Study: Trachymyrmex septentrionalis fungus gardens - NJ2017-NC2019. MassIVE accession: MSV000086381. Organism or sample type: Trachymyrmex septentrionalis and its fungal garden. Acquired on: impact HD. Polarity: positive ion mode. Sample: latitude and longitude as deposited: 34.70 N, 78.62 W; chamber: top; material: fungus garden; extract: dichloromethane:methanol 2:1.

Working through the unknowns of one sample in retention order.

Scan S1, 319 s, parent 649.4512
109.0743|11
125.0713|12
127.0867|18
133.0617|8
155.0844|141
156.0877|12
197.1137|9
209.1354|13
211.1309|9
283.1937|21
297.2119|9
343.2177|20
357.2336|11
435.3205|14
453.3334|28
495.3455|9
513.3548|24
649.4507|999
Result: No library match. No formula scored well. Fragments with one fitting formula: 127.0867 C6H11N2O+, 125.0713 C6H9N2O+.

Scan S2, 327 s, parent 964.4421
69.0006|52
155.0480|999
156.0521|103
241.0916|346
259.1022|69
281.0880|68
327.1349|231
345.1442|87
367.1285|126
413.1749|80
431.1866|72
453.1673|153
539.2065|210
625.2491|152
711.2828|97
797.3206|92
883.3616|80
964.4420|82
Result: Ion formula probably C44H70NO22+. This ion alone may not settle the call.

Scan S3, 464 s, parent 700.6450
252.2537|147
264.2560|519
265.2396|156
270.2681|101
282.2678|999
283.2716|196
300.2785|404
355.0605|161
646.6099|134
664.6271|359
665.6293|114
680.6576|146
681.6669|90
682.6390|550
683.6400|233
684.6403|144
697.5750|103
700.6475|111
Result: Ion formula probably C42H86NO6+. This ion alone may not settle the call.

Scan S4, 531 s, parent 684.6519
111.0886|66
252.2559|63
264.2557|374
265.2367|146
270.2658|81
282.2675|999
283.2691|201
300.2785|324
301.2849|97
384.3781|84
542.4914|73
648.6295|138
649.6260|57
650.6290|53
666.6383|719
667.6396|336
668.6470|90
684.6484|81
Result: Ion formula probably C42H86NO5+. Much of the strong signal is not assigned to this ion.
